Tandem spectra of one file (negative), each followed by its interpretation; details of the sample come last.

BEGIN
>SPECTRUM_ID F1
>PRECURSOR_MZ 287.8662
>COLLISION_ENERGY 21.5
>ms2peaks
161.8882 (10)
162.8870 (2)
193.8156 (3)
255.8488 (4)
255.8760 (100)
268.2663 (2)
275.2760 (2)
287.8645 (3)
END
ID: Likely inorganic or metal-containing ion. A better scan would help confirm this. Observed at 29.1 min.

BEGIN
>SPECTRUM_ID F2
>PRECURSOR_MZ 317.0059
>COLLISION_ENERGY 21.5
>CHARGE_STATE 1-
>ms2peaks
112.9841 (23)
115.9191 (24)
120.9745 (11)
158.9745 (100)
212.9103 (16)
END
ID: Likely inorganic or metal-containing ion. Observed at 29.1 min.

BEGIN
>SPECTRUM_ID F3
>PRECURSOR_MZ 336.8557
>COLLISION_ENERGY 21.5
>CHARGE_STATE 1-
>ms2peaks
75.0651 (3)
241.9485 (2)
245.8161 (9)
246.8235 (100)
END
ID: Likely inorganic or metal-containing ion. Observed at 29.1 min.

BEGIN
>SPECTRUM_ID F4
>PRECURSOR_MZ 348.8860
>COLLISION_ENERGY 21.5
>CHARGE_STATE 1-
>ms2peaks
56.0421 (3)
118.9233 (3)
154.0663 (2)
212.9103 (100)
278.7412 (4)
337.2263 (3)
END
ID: Likely inorganic or metal-containing ion. Observed at 29.1 min.

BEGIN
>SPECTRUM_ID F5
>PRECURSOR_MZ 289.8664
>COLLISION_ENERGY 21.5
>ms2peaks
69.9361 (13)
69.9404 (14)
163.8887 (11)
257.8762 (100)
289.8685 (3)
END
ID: Likely inorganic or metal-containing ion. A better scan would help confirm this. Observed at 29.1 min.

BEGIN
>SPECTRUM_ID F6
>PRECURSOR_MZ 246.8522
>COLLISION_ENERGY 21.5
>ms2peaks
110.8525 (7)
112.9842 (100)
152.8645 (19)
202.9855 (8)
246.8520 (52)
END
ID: Likely inorganic or metal-containing ion. Observed at 29.1 min.

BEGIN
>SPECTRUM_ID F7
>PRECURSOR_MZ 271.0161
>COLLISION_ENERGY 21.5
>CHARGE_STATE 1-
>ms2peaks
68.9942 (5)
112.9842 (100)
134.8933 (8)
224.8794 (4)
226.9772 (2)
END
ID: Likely inorganic or metal-containing ion. Observed at 29.1 min.

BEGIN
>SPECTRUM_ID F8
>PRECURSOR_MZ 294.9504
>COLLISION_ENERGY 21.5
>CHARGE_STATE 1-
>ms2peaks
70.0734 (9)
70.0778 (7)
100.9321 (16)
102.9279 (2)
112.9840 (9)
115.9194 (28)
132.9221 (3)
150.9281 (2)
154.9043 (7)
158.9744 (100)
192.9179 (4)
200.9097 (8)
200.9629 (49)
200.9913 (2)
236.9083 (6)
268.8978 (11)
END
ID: Likely inorganic or metal-containing ion. Observed at 29.1 min.

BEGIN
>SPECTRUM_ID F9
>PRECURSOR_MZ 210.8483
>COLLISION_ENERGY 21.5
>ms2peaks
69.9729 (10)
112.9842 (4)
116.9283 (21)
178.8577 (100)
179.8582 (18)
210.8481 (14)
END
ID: Likely inorganic or metal-containing ion. Observed at 29.2 min.

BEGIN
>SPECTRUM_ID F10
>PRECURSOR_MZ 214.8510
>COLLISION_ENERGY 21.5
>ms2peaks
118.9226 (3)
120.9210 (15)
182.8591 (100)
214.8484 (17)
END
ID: Likely inorganic or metal-containing ion. A better scan would help confirm this. The spectrum may be mixed. Observed at 29.2 min.

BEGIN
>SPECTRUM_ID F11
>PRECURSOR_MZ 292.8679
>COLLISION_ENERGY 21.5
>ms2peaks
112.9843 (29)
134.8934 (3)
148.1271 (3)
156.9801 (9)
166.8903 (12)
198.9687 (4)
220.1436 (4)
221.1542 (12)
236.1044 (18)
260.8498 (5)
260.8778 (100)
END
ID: Likely inorganic or metal-containing ion. Observed at 29.2 min.

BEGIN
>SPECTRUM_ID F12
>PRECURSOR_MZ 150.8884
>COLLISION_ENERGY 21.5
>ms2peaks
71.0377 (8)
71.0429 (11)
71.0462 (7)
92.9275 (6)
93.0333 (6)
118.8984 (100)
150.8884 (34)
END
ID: Likely inorganic or metal-containing ion. A better scan would help confirm this. Observed at 29.2 min.

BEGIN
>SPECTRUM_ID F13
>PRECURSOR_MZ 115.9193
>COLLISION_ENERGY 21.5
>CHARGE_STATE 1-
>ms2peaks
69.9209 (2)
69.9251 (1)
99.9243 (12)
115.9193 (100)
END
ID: Likely inorganic or metal-containing ion. A better scan would help confirm this. Observed at 29.2 min.

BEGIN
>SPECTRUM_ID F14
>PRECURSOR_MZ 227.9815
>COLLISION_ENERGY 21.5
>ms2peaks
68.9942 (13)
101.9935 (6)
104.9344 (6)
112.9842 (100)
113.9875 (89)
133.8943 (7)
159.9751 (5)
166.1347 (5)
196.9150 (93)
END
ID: Likely inorganic or metal-containing ion. Observed at 29.2 min.

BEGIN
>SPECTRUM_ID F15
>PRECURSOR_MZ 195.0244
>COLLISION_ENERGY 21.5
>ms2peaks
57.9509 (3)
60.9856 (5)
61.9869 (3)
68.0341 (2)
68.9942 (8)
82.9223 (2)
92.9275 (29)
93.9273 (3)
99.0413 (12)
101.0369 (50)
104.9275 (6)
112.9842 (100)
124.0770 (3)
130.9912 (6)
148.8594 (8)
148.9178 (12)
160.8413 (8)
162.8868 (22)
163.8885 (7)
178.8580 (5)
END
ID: Likely inorganic or metal-containing ion. The spectrum may be mixed. Observed at 29.2 min.

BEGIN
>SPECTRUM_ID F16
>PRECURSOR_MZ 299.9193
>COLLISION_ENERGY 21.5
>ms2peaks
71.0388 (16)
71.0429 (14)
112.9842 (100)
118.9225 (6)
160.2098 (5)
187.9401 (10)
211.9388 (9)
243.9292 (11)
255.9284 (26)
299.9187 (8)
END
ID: Likely inorganic or metal-containing ion. Observed at 29.2 min.

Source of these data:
Sample origin: Solanum lycopersicum
Mass spectrometer: Thermo Q Exactive Plus Orbitrap
Run details: treatment: control (no waterlogging); extract: isopropanol/chloroform/methanol lipid extraction; material: roots; method: C30 reversed phase, negative mode; strain: Moneymaker; chromatography: Reversed phase; Thermo Accucore C30 (150 x 2.1mm,2.6um)
Project: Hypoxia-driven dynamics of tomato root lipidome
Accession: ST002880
